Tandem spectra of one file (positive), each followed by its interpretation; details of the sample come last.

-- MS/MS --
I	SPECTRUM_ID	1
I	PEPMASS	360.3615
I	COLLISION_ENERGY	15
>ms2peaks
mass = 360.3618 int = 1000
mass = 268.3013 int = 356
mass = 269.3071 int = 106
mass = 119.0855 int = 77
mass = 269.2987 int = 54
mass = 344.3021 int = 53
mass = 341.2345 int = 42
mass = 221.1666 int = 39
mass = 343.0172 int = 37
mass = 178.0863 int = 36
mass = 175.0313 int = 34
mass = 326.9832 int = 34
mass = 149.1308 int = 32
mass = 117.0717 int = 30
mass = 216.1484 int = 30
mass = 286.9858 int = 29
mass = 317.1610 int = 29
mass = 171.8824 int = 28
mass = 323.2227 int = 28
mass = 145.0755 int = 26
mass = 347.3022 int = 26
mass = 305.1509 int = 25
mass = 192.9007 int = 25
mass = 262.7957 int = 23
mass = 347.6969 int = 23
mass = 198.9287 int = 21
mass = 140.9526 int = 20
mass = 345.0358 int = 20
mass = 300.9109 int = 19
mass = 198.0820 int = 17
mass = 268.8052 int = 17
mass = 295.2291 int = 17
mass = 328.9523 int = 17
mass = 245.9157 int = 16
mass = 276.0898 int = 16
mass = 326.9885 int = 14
Composition C25H46N+; not identified further. RT 3.2 min.

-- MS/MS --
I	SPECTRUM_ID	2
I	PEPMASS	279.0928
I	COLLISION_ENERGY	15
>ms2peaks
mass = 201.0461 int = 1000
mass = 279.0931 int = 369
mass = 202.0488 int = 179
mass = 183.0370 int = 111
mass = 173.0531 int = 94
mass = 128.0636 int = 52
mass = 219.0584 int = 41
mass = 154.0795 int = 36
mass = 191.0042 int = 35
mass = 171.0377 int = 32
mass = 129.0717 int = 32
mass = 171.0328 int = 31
[M+H]+ of C18H15OP; best candidate, uncertain: Triphenylphosphine oxide, O=P(c1ccccc1)(c1ccccc1)c1ccccc1. A better scan would help confirm this. Confidence 0.58. RT 3.2 min.
Chance of each structure for C18H15OP [M+H]+: Triphenylphosphine oxide, O=P(c1ccccc1)(c1ccccc1)c1ccccc1, p=0.58; 2-diphenylphosphanylphenol, Oc1ccccc1P(c1ccccc1)c1ccccc1, p=0.03; other, p=0.39
Fragment ions: 201.0461 C12H10OP+ loss of C6H6; 279.0931 precursor

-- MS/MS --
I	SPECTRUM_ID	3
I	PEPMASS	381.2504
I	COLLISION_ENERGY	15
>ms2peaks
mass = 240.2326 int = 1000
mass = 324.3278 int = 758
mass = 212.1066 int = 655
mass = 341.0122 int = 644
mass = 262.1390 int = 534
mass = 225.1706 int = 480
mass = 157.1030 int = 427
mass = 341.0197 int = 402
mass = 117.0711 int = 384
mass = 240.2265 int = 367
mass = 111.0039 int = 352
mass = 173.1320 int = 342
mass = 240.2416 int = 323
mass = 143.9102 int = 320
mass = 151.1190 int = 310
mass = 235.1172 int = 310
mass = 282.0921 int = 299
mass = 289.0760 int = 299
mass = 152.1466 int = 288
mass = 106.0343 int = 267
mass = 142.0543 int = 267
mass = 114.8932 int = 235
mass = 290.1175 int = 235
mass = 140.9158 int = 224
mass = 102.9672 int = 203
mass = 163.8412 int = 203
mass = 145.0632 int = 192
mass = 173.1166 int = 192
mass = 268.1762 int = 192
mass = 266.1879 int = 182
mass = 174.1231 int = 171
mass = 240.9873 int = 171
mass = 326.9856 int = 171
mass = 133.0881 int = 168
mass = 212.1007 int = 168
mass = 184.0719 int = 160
Precursor loses C2H8NO4P to 240.2326. By mass alone: 174.1231 C7H16N3O2+, 173.1320 C13H17+. No confident formula. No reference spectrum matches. RT 3.2 min.

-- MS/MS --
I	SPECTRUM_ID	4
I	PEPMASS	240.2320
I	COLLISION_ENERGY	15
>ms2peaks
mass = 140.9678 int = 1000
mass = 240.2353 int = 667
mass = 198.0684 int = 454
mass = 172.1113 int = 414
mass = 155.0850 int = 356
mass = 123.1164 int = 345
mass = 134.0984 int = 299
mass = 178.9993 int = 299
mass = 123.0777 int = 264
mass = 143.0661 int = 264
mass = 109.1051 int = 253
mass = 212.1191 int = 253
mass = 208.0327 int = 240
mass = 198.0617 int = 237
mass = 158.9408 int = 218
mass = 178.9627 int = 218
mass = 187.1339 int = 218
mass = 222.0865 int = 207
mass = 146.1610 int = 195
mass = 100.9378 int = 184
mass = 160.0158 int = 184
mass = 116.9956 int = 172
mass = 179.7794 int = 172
By mass alone: 123.1164 C9H15+. No confident formula. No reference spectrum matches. RT 3.3 min.

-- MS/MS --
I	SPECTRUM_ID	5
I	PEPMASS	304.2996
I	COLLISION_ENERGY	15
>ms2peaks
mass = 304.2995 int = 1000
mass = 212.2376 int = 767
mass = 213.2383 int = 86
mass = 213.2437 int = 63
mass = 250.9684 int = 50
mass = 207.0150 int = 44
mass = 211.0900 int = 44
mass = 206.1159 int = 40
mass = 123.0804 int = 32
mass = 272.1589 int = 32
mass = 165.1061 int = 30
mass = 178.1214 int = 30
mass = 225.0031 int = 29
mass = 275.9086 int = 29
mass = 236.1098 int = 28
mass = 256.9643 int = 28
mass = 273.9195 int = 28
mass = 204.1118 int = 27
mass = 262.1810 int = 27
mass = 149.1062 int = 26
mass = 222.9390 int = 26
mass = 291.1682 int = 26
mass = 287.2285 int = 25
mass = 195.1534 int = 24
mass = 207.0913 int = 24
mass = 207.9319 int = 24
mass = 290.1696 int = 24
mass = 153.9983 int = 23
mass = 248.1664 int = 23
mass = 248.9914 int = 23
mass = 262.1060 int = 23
Tentatively Benzododecinium, CCCCCCCCCCCC[N+](C)(C)Cc1ccccc1 or a related isomer (C21H38N, [M]+). Class: Benzene and substituted derivatives. Confidence 0.56. RT 3.4 min.
Chance of each structure for C21H38N [M]+: Benzododecinium, CCCCCCCCCCCC[N+](C)(C)Cc1ccccc1, p=0.56; other, p=0.44
Fragment ions: 212.2376 C14H30N+ loss of C7H8; 304.2995 precursor

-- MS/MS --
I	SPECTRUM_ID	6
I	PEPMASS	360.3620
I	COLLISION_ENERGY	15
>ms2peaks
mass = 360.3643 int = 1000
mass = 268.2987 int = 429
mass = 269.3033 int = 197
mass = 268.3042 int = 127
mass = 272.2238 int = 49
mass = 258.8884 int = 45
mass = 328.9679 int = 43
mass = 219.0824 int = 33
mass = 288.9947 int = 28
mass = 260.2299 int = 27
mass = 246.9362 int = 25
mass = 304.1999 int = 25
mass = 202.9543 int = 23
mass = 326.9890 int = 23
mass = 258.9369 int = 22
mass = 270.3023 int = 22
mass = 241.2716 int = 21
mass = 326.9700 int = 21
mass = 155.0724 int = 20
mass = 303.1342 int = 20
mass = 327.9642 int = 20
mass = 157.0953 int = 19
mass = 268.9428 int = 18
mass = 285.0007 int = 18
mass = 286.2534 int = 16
Composition C25H46N+; not identified further. RT 3.4 min.

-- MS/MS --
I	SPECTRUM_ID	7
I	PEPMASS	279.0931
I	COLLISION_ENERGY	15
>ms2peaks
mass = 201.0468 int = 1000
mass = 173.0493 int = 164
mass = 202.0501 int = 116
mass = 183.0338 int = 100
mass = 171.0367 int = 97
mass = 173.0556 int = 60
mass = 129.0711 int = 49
[M+H]+ of C18H15OP; best candidate, uncertain: Triphenylphosphine oxide, O=P(c1ccccc1)(c1ccccc1)c1ccccc1. Class: Benzene and substituted derivatives. A better scan would help confirm this. Confidence 0.58. RT 3.5 min.
Chance of each structure for C18H15OP [M+H]+: Triphenylphosphine oxide, O=P(c1ccccc1)(c1ccccc1)c1ccccc1, p=0.58; other, p=0.42
Fragment ions: 201.0468 C12H10OP+ loss of C6H6

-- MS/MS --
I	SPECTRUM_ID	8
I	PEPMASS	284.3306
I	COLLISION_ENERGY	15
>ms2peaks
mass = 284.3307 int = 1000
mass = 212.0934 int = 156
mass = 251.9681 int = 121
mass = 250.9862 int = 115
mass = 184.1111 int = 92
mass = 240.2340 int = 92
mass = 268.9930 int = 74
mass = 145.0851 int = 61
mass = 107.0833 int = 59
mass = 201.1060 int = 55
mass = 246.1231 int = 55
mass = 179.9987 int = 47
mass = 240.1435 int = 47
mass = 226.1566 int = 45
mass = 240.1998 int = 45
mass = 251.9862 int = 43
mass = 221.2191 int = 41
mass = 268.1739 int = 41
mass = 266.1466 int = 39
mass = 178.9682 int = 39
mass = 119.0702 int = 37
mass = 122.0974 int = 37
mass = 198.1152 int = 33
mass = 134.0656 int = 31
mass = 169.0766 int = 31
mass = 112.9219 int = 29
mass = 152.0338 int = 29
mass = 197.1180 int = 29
No confident formula. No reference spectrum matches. RT 3.6 min.

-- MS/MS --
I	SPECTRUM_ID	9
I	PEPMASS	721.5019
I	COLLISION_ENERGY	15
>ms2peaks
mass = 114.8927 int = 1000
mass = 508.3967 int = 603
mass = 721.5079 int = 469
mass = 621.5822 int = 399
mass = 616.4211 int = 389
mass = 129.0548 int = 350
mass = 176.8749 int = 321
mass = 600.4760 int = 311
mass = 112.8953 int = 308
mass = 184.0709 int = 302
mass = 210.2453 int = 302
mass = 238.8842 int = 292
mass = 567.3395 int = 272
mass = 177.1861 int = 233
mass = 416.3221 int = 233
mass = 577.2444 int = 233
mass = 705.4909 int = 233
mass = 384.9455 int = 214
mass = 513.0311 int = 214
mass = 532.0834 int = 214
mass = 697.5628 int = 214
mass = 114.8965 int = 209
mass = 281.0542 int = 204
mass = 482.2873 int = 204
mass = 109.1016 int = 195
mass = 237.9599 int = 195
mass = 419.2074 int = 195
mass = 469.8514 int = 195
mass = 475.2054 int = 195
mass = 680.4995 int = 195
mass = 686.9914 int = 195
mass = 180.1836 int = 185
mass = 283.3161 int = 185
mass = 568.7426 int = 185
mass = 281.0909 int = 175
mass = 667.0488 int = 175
By mass alone: 129.0548 C6H9O3+, 109.1016 C8H13+. No confident formula. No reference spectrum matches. RT 3.6 min.

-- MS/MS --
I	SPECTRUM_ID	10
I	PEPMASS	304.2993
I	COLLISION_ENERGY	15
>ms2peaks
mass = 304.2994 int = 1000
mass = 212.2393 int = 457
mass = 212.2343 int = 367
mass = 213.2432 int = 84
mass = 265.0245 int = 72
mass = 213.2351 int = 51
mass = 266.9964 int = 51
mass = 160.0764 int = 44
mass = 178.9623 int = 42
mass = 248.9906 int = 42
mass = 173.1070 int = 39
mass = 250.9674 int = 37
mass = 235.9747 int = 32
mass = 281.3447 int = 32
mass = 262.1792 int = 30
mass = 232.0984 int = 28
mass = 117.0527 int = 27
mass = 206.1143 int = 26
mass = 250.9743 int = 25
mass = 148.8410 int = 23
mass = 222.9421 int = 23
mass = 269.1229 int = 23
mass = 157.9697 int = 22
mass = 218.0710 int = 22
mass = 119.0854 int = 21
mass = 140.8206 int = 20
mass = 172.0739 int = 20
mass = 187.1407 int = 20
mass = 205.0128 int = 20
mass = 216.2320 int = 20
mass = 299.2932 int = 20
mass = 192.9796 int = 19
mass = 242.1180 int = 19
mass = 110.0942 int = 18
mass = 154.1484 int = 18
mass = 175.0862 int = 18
Composition C21H38N+; not identified further. RT 3.6 min.

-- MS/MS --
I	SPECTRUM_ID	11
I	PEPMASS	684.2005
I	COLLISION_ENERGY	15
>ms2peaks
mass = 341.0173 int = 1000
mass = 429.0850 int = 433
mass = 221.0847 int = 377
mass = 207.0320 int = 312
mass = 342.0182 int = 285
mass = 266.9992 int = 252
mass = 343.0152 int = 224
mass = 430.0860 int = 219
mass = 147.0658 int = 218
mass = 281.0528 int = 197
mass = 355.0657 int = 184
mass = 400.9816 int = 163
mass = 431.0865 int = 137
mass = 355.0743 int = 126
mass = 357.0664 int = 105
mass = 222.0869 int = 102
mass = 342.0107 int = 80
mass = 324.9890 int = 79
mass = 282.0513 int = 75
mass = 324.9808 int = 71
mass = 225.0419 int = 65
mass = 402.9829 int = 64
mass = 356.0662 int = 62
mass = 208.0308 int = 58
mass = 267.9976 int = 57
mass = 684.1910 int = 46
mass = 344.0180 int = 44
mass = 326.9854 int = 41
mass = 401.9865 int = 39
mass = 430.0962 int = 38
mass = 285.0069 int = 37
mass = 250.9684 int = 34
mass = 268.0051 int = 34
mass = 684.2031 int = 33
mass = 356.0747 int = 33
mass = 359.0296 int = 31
Likely siloxane background ion. Confidence 0.95. RT 3.7 min.

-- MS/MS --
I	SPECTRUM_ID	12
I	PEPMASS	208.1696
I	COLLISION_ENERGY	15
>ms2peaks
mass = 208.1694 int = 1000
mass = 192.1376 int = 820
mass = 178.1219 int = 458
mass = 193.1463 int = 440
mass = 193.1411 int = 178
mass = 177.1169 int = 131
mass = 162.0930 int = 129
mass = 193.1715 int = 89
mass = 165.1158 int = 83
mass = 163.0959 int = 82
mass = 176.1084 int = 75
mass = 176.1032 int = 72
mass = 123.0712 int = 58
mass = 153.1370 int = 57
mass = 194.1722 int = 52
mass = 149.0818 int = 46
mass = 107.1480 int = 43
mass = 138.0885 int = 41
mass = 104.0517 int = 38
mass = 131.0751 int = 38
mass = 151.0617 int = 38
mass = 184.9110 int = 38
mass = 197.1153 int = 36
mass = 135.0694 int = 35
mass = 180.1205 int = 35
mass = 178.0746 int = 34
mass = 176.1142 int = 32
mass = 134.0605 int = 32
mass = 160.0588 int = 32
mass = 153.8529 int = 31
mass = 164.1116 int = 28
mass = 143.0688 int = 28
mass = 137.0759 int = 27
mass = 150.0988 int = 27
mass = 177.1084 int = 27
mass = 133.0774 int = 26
Ion formula probably C13H22NO+. Confidence 0.69. RT 3.7 min.
Fragment ions: 178.1219 C11H16NO+ loss of C2H6; 192.1376 C12H18NO+ loss of CH4; 193.1463 C12H19NO+•; 208.1694 precursor

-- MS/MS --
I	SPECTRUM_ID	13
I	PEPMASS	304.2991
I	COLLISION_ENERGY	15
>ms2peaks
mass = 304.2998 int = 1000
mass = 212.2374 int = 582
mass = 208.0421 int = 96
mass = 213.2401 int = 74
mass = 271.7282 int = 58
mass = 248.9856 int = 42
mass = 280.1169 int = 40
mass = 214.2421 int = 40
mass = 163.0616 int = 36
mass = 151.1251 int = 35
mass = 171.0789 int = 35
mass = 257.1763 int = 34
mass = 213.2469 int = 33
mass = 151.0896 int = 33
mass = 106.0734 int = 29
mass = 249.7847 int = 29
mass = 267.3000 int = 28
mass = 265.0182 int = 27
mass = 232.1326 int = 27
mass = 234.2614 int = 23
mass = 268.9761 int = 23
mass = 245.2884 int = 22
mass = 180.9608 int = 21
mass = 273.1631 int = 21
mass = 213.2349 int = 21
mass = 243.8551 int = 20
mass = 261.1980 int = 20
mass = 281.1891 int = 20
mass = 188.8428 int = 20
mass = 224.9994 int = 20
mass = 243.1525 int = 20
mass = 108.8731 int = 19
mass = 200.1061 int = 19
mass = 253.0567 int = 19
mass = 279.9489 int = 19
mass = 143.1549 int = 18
Tentatively Benzododecinium, CCCCCCCCCCCC[N+](C)(C)Cc1ccccc1 or a related isomer (C21H38N, [M]+). Class: Benzene and substituted derivatives. Confidence 0.56. RT 3.9 min.
Chance of each structure for C21H38N [M]+: Benzododecinium, CCCCCCCCCCCC[N+](C)(C)Cc1ccccc1, p=0.56; other, p=0.44
Fragment ions: 212.2374 C14H30N+ loss of C7H8; 304.2998 precursor

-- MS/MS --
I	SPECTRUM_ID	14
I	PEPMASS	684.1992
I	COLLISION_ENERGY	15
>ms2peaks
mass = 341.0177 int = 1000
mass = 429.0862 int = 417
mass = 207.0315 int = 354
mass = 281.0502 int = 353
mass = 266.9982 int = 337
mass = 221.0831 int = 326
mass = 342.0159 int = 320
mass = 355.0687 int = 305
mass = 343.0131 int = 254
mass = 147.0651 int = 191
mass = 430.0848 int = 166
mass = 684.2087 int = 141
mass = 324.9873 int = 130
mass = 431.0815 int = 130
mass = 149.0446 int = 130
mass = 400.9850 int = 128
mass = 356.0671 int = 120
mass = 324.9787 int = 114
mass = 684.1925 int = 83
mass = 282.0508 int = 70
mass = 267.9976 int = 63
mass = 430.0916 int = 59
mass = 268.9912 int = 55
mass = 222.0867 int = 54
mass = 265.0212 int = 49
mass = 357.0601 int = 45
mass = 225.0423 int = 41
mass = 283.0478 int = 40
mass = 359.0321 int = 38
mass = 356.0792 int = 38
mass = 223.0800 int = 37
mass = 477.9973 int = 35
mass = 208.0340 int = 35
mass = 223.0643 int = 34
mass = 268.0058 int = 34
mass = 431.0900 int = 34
By mass alone: 149.0446 C5H9O5+, 147.0651 C6H11O4+. No confident formula. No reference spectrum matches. RT 3.9 min.

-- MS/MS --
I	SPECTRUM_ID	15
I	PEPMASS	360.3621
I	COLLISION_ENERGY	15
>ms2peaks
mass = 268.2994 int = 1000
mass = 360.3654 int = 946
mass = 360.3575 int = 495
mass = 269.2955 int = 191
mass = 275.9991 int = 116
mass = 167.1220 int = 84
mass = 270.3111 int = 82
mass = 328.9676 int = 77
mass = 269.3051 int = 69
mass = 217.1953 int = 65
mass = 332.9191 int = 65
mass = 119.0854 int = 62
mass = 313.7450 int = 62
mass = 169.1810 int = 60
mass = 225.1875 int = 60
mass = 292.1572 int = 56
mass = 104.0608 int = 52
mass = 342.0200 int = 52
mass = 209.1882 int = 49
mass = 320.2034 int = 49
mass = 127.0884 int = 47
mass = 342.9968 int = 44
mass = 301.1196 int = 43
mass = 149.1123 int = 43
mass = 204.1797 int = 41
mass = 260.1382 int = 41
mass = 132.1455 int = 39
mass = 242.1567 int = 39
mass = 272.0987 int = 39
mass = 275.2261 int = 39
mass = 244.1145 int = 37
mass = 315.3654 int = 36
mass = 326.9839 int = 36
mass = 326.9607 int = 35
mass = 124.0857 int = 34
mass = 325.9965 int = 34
Tentatively Cetalkonium, CCCCCCCCCCCCCCCC[N+](C)(C)Cc1ccccc1 or a related isomer (C25H46N, [M]+). Class: Benzene and substituted derivatives. Confidence 0.62. RT 4.0 min.
Chance of each structure for C25H46N [M]+: Cetalkonium, CCCCCCCCCCCCCCCC[N+](C)(C)Cc1ccccc1, p=0.62; benzyl-diethyl-tetradecylazanium, CCCCCCCCCCCCCC[N+](CC)(CC)Cc1ccccc1, p=0.04; other, p=0.34
Fragment ions: 119.0854 C9H11+; 217.1953 C16H25+ loss of C9H21N; 268.2994 C18H38N+ loss of C7H8; 360.3654 precursor

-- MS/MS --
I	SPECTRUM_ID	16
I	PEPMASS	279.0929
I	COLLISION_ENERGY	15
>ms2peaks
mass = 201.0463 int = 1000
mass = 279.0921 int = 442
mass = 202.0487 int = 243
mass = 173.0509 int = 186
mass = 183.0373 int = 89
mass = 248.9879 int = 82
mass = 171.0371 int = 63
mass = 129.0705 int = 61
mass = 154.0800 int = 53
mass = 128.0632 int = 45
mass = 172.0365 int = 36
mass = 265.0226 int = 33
[M+H]+ of C18H15OP; best candidate, uncertain: Triphenylphosphine oxide, O=P(c1ccccc1)(c1ccccc1)c1ccccc1. Class: Benzene and substituted derivatives. A better scan would help confirm this. Confidence 0.54. RT 4.0 min.
Chance of each structure for C18H15OP [M+H]+: Triphenylphosphine oxide, O=P(c1ccccc1)(c1ccccc1)c1ccccc1, p=0.54; other, p=0.46
Fragment ions: 201.0463 C12H10OP+ loss of C6H6; 279.0921 precursor

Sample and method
Acquired on: Waters SYNAPT G2-S
